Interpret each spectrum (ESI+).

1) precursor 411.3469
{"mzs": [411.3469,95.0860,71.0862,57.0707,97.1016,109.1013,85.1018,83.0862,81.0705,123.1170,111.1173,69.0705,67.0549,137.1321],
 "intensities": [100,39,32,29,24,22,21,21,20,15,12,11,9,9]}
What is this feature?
Tentative composition C25H47O4+. tR 55 s.
Fragment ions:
411.3469 precursor
137.1321 C10H17+
123.1170 C9H15+
111.1173 C8H15+
109.1013 C8H13+
97.1016 C7H13+
95.0860 C7H11+
85.1018 C6H13+
83.0862 C6H11+
81.0705 C6H9+
71.0862 C5H11+
69.0705 C5H9+
67.0549 C5H7+
57.0707 C4H9+

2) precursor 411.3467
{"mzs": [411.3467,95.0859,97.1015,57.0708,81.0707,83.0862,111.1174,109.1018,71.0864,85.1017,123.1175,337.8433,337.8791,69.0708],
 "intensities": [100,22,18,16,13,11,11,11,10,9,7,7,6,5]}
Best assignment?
Tentative composition C25H47O4+. tR 61 s.
Fragment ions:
411.3467 precursor
123.1175 C9H15+
111.1174 C8H15+
109.1018 C8H13+
97.1015 C7H13+
95.0859 C7H11+
85.1017 C6H13+
83.0862 C6H11+
81.0707 C6H9+
71.0864 C5H11+
69.0708 C5H9+
57.0708 C4H9+

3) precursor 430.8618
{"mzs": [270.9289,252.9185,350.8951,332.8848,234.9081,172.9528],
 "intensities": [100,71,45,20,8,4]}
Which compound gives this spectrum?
Likely inorganic or metal-containing ion. tR 118 s.

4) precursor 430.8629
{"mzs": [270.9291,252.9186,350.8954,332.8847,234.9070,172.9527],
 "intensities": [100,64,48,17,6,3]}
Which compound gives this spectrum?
Likely inorganic or metal-containing ion. tR 115 s.

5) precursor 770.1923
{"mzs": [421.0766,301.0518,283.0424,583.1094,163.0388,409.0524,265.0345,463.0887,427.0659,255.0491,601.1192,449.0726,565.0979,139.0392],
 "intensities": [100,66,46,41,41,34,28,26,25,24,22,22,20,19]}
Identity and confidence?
Tentative composition C36H36NO18+. tR 119 s.
Fragment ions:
601.1192 C28H25O15+
583.1094 C28H23O14+
565.0979 C28H21O13+
463.0887 C21H19O12+
449.0726 C20H17O12+
427.0659 C21H15O10+
421.0766 C19H17O11+
265.0345 C12H9O7+
255.0491 C11H11O7+
163.0388 C9H7O3+
139.0392 C7H7O3+

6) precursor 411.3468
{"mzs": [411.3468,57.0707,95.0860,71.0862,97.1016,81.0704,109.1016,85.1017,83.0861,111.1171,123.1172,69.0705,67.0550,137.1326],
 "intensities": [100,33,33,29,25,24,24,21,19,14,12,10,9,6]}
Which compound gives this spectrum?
Tentative composition C25H47O4+. tR 54 s.
Fragment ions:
411.3468 precursor
137.1326 C10H17+
123.1172 C9H15+
111.1171 C8H15+
109.1016 C8H13+
97.1016 C7H13+
95.0860 C7H11+
85.1017 C6H13+
83.0861 C6H11+
81.0704 C6H9+
71.0862 C5H11+
69.0705 C5H9+
67.0550 C5H7+
57.0707 C4H9+

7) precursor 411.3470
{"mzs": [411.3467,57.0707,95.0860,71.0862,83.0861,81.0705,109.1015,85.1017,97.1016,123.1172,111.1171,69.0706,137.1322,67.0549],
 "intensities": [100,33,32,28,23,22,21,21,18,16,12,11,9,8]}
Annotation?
Tentative composition C25H47O4+. tR 60 s.
Fragment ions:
411.3467 precursor
137.1322 C10H17+
123.1172 C9H15+
111.1171 C8H15+
109.1015 C8H13+
97.1016 C7H13+
95.0860 C7H11+
85.1017 C6H13+
83.0861 C6H11+
81.0705 C6H9+
71.0862 C5H11+
69.0706 C5H9+
67.0549 C5H7+
57.0707 C4H9+

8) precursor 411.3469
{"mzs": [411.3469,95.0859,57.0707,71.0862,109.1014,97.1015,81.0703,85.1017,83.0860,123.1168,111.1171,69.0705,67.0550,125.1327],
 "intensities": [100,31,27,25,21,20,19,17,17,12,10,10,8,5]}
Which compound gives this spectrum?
Tentative composition C25H47O4+. tR 57 s.
Fragment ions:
411.3469 precursor
125.1327 C9H17+
123.1168 C9H15+
111.1171 C8H15+
109.1014 C8H13+
97.1015 C7H13+
95.0859 C7H11+
85.1017 C6H13+
83.0860 C6H11+
81.0703 C6H9+
71.0862 C5H11+
69.0705 C5H9+
67.0550 C5H7+
57.0707 C4H9+

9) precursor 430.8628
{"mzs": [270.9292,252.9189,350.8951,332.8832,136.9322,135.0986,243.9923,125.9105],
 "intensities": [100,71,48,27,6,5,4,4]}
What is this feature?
Likely inorganic or metal-containing ion. tR 115 s.

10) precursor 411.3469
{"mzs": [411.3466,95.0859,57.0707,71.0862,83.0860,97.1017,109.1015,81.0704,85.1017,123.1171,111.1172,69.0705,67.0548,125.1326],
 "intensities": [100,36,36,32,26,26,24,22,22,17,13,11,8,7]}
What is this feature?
Tentative composition C25H47O4+. tR 59 s.
Fragment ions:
411.3466 precursor
125.1326 C9H17+
123.1171 C9H15+
111.1172 C8H15+
109.1015 C8H13+
97.1017 C7H13+
95.0859 C7H11+
85.1017 C6H13+
83.0860 C6H11+
81.0704 C6H9+
71.0862 C5H11+
69.0705 C5H9+
67.0548 C5H7+
57.0707 C4H9+

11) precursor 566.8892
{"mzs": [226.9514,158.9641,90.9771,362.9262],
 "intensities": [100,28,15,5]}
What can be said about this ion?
Likely inorganic or metal-containing ion. tR 107 s.

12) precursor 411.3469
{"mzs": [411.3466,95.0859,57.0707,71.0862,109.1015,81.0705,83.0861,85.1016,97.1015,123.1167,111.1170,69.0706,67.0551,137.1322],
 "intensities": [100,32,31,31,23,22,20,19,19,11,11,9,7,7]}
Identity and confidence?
Tentative composition C25H47O4+. tR 59 s.
Fragment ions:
411.3466 precursor
137.1322 C10H17+
123.1167 C9H15+
111.1170 C8H15+
109.1015 C8H13+
97.1015 C7H13+
95.0859 C7H11+
85.1016 C6H13+
83.0861 C6H11+
81.0705 C6H9+
71.0862 C5H11+
69.0706 C5H9+
67.0551 C5H7+
57.0707 C4H9+

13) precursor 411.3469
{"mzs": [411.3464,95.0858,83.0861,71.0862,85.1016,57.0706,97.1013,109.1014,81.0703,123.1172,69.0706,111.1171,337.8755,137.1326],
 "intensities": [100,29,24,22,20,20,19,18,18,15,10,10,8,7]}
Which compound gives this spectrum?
Tentative composition C25H47O4+. tR 61 s.
Fragment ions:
411.3464 precursor
137.1326 C10H17+
123.1172 C9H15+
111.1171 C8H15+
109.1014 C8H13+
97.1013 C7H13+
95.0858 C7H11+
85.1016 C6H13+
83.0861 C6H11+
81.0703 C6H9+
71.0862 C5H11+
69.0706 C5H9+
57.0706 C4H9+

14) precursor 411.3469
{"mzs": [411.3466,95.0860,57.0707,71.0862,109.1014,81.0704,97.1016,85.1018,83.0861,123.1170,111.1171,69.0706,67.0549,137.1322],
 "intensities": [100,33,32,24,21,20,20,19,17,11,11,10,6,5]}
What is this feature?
Tentative composition C25H47O4+. tR 58 s.
Fragment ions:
411.3466 precursor
137.1322 C10H17+
123.1170 C9H15+
111.1171 C8H15+
109.1014 C8H13+
97.1016 C7H13+
95.0860 C7H11+
85.1018 C6H13+
83.0861 C6H11+
81.0704 C6H9+
71.0862 C5H11+
69.0706 C5H9+
67.0549 C5H7+
57.0707 C4H9+

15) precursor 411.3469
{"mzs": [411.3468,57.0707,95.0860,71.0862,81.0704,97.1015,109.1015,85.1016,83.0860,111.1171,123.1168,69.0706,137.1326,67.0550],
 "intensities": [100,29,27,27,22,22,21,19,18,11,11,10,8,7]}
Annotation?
Tentative composition C25H47O4+. tR 58 s.
Fragment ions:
411.3468 precursor
137.1326 C10H17+
123.1168 C9H15+
111.1171 C8H15+
109.1015 C8H13+
97.1015 C7H13+
95.0860 C7H11+
85.1016 C6H13+
83.0860 C6H11+
81.0704 C6H9+
71.0862 C5H11+
69.0706 C5H9+
67.0550 C5H7+
57.0707 C4H9+

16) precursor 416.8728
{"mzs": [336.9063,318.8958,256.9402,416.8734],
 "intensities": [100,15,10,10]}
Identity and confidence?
Likely inorganic or metal-containing ion. tR 120 s.

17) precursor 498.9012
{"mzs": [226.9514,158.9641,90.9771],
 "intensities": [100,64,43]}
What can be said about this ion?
Likely salt cluster ion: C7H3O10F6Na6+. tR 108 s.

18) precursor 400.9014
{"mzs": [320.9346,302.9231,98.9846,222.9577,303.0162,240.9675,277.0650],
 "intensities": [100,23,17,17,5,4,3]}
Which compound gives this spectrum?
Likely inorganic or metal-containing ion. tR 115 s.

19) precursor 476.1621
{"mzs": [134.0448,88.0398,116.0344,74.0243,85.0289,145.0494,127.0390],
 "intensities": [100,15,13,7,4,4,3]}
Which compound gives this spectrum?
Tentative composition C16H30NO15+. This scan alone may not settle the call. tR 111 s.
Fragment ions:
85.0289 C4H5O2+

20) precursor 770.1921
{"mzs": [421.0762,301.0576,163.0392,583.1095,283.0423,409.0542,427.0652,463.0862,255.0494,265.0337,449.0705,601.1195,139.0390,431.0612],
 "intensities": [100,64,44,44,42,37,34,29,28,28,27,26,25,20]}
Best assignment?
Tentative composition C36H36NO18+. tR 117 s.
Fragment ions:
601.1195 C28H25O15+
583.1095 C28H23O14+
463.0862 C21H19O12+
449.0705 C20H17O12+
431.0612 C20H15O11+
427.0652 C21H15O10+
421.0762 C19H17O11+
409.0542 C21H13O9+
301.0576 C15H11NO6+•
265.0337 C12H9O7+
255.0494 C11H11O7+
163.0392 C9H7O3+
139.0390 C7H7O3+

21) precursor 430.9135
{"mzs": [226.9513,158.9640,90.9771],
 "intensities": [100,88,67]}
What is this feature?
Likely inorganic or metal-containing ion. tR 109 s.

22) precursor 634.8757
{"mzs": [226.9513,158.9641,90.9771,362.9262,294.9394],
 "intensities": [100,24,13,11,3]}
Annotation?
Likely inorganic or metal-containing ion. tR 108 s.

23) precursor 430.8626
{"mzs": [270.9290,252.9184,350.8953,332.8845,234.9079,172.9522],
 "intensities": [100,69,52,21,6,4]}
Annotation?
Likely inorganic or metal-containing ion. tR 114 s.

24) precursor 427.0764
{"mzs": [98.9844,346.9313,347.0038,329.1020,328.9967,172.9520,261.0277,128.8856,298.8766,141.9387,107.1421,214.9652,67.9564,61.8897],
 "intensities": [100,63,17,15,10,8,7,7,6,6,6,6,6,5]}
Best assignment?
Likely inorganic or metal-containing ion. tR 114 s.

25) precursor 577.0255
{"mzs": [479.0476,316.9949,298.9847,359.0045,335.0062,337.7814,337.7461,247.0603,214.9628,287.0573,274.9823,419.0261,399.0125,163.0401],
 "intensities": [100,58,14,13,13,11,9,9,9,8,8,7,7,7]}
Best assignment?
Mass differences fit H3PO4 to 479.0476. Formula: undetermined. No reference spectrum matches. tR 115 s.

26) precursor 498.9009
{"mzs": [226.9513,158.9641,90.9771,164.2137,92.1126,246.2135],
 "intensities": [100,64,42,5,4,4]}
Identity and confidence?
Likely salt cluster ion: C7H3O10F6Na6+. tR 109 s.

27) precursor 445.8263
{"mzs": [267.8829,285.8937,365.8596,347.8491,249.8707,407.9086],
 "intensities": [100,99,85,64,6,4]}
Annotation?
Likely inorganic or metal-containing ion. tR 118 s.

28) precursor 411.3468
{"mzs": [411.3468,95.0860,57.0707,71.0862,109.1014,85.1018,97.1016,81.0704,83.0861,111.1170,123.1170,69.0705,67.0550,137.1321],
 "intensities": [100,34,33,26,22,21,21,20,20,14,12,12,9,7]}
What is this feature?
Tentative composition C25H47O4+. tR 56 s.
Fragment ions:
411.3468 precursor
137.1321 C10H17+
123.1170 C9H15+
111.1170 C8H15+
109.1014 C8H13+
97.1016 C7H13+
95.0860 C7H11+
85.1018 C6H13+
83.0861 C6H11+
81.0704 C6H9+
71.0862 C5H11+
69.0705 C5H9+
67.0550 C5H7+
57.0707 C4H9+

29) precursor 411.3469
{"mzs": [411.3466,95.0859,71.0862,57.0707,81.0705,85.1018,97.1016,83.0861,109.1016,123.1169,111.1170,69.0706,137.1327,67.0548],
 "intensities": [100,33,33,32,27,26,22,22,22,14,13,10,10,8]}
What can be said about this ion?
Tentative composition C25H47O4+. tR 56 s.
Fragment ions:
411.3466 precursor
137.1327 C10H17+
123.1169 C9H15+
111.1170 C8H15+
109.1016 C8H13+
97.1016 C7H13+
95.0859 C7H11+
85.1018 C6H13+
83.0861 C6H11+
81.0705 C6H9+
71.0862 C5H11+
69.0706 C5H9+
67.0548 C5H7+
57.0707 C4H9+

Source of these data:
Organism or sample type: Begonia
Mass spectrometer: Orbitrap Fusion
Study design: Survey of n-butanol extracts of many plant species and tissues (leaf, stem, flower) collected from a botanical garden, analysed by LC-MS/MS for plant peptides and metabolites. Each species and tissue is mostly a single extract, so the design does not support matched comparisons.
Setting: botanical garden, adult live plants
Material: leaf
Dataset: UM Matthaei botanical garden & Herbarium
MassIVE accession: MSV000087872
